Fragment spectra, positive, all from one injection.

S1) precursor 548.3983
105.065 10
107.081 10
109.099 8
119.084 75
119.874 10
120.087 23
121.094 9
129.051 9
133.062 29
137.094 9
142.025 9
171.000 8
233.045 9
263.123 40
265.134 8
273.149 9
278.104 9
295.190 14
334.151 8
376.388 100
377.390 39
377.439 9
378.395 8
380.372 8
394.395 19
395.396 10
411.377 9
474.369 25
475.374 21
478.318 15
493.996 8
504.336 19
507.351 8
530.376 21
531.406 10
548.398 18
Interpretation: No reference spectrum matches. No formula scored well. By mass alone: 107.081 C3H11N2O2+, 105.065 C3H9N2O2+. Observed at 547 s.

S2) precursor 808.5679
123.115 2
146.979 100 C3HNO6+•
147.981 3
184.069 32
267.260 2
443.245 2
465.225 3
467.241 3
541.373 6 C30H53O8+
603.523 30
604.526 10
605.530 3
611.454 2
625.504 70
626.508 33
627.512 6
629.461 4
665.367 4
724.436 6
749.495 55 C39H74O11P+ (C3H9N lost)
750.496 26
751.503 8 C39H76O11P+ (C3H7N lost)
808.567 80 C42H83NO11P+ (precursor)
Interpretation: Ion C42H83NO11P+, likely [M+H]+ of C42H82NO11P; structure open. This scan alone may not settle the call. Confidence 0.70. Observed at 610 s.
Possible structures for C42H82NO11P [M+H]+ (probability): CCCCCCCCCCCCCCCC(=O)OCC(COP(=O)([O-])OCC[N+](C)(C)C)OC(=O)CCCCCCCC1OOC(CCCCCCCC)O1, p=0.28 | other, p=0.72

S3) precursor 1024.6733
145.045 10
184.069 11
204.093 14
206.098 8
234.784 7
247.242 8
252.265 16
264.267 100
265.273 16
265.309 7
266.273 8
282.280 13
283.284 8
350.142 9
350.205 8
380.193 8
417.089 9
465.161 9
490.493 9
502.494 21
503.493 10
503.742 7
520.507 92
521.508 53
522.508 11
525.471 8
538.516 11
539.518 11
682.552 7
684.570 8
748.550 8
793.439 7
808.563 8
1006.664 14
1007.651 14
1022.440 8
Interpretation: Tentatively iGb3Cer d18:1/16:0, CCCCCCCCCCCCCC=CC(O)C(COC1OC(CO)C(OC2OC(CO)C(O)C(OC3OC(CO)C(O)C(O)C3O)C2O)C(O)C1O)NC(=O)CCCCCCCCCCCCCCC or a related isomer (C52H97NO18, [M+H]+). Much of the strong signal is not assigned to this ion. Observed at 616 s.

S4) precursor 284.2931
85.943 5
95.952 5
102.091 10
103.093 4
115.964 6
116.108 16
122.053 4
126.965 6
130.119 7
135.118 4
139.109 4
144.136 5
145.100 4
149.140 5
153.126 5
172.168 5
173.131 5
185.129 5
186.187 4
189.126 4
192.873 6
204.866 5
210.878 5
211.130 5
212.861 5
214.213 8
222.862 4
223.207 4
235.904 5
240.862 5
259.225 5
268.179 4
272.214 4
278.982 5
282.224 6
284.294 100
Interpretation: Tentative composition C18H38NO+. Observed at 551 s.

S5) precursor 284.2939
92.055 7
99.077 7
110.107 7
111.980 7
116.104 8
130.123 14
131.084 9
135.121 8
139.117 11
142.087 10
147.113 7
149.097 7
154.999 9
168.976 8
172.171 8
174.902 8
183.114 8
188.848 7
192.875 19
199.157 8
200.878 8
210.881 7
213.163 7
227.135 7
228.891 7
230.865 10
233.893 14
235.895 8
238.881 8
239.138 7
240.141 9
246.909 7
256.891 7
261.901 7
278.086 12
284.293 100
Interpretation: Tentative composition C18H38NO+. Observed at 536 s.

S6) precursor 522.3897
98.984 3
111.117 3
132.053 3
142.028 4
155.009 9 C3H8O5P+
176.967 3
179.062 3
184.072 13
263.925 4
270.031 3
281.291 3
303.174 3
309.967 3
339.285 4
348.371 3
350.377 100 C24H48N+ (C3H9O6P lost)
351.379 19
352.302 3
352.382 6
353.382 3
368.386 25 C24H50NO+ (C3H7O5P lost)
369.387 6
370.393 3
376.130 3
391.166 3
420.208 3
432.327 4
438.161 3
448.354 8 C24H51NO4P+ (C3H6O2 lost)
449.351 8
461.392 3
480.346 3
504.377 9 C27H55NO5P+ (H2O lost)
505.389 4
520.357 4
522.389 12 C27H57NO6P+ (precursor)
Interpretation: Tentatively the lipid LPE O-22:1 (C27H56NO6P, [M+H]+). Confidence 0.82. Observed at 535 s.

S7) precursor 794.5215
107.083 2
124.998 4
146.981 3
184.071 100
185.073 11
186.075 5
265.249 4
266.250 2
342.303 2
605.542 8
606.548 10
607.546 2
611.456 12
612.467 2
613.467 2
655.562 3
735.450 6 C39H69NaO9P+ (C3H9N lost)
757.542 4
794.527 3 C42H78NNaO9P+ (precursor)
Interpretation: Tentative composition C42H78NNaO9P+. This scan alone may not settle the call. Confidence 0.68. Observed at 614 s.

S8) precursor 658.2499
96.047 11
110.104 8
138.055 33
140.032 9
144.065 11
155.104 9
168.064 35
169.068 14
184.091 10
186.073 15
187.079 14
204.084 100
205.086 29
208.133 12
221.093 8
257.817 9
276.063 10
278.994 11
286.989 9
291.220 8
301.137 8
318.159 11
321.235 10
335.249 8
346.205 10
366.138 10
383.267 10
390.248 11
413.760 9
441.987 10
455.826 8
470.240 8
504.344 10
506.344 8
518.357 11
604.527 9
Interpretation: Ion formula C26H44NO18+; adduct and structure open. Observed at 549 s.

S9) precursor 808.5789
95.084 2
121.100 2
135.117 2
146.980 77
147.984 5
151.147 4
161.095 2
164.990 4
184.072 100
185.073 2
186.074 2
235.168 2
265.248 2
266.258 3
465.233 3
502.328 3
504.349 3
603.530 19 C39H71O4+
604.535 8
605.532 3
625.514 45
626.516 23
627.453 2
627.521 6
749.506 31 C43H74O8P+ (C3H9N lost)
750.509 16
751.511 5
752.517 3
782.430 2
806.556 4
808.579 45 C46H83NO8P+ (precursor)
Interpretation: Likely the lipid PC 38:5 (C46H82NO8P, [M+H]+). This scan alone may not settle the call. Confidence 0.84. Observed at 561 s.

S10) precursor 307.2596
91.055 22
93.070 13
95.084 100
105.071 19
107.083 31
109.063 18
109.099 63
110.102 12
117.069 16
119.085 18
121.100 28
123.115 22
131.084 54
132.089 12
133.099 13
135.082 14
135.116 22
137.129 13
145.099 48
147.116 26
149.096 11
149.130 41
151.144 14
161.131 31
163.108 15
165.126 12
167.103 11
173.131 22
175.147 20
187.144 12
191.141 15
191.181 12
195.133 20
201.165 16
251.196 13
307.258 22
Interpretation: Ion formula C20H35O2+; adduct and structure open. This scan alone may not settle the call. Much of the strong signal is not assigned to this ion. Observed at 542 s.

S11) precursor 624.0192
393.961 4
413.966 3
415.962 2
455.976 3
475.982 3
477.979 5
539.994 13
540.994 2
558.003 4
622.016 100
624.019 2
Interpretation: Likely inorganic or metal-containing ion. Confidence 0.80. Observed at 588 s.

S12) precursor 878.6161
93.069 4
135.118 3
144.072 2
146.979 3
184.072 24
185.073 4
211.203 4
222.090 4
247.239 7
252.268 29 C17H34N+
254.250 7
264.267 100 C18H34N+
264.309 3
265.270 20
272.256 12 C16H34NO2+
281.818 3
282.279 19 C18H36NO+
283.281 4
305.979 6
506.488 17 C33H64NO2+
507.497 4
518.490 41 C34H64NO2+
519.496 13
520.505 9 C34H66NO2+
521.511 4
536.502 52 C34H66NO3+
537.503 26
538.503 3
640.991 2
661.101 2
680.538 3
698.550 5 C40H76NO8+ (C6H12O6 lost)
699.554 8 C44H75O6+ (C2H13NO8 lost)
700.567 3
809.568 2
860.607 4 C46H86NO13+ (H2O lost)
Interpretation: Tentatively the lipid Hex2Cer 34:1;O3 (C46H87NO14, [M+H]+). Confidence 0.76. Observed at 617 s.

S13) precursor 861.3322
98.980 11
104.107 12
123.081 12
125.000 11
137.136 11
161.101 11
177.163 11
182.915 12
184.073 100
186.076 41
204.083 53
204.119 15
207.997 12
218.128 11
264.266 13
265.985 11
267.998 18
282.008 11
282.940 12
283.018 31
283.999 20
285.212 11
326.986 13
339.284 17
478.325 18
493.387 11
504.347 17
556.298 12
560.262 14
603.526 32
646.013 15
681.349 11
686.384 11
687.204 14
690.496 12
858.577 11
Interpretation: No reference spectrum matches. No formula scored well. By mass alone: 123.081 C8H11O+, 104.107 C5H14NO+. Observed at 539 s.

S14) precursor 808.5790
146.981 100
164.992 2
184.072 65
185.076 4
265.247 3
465.237 4
467.250 4
526.320 2
603.530 30 C39H71O4+
604.534 11
605.539 4
625.514 60
626.517 27
627.456 3
627.517 8
749.506 50 C43H74O8P+ (C3H9N lost)
750.509 28
751.441 3
751.510 6
806.552 2
808.579 66 C46H83NO8P+ (precursor)
Interpretation: Tentative composition C46H83NO8P+. Likely class: Glycerophospholipids. This scan alone may not settle the call. Confidence 0.90. Observed at 562 s.

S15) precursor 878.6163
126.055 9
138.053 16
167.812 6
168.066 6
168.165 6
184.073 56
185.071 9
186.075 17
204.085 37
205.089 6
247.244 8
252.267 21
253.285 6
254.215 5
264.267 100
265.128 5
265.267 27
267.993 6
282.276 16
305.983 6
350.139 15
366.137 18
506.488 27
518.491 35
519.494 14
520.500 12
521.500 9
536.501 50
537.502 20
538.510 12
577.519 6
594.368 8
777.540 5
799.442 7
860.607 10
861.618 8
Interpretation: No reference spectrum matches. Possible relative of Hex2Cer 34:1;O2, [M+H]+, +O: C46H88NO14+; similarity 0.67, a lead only. No formula scored well. Observed at 534 s.

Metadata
Source: Homo sapiens
MS platform: maXis
Study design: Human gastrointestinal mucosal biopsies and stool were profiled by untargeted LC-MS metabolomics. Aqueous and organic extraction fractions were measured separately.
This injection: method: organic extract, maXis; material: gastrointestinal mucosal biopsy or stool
Title: Human dataset
Keywords: Human, Gastrointestinal tract
MassIVE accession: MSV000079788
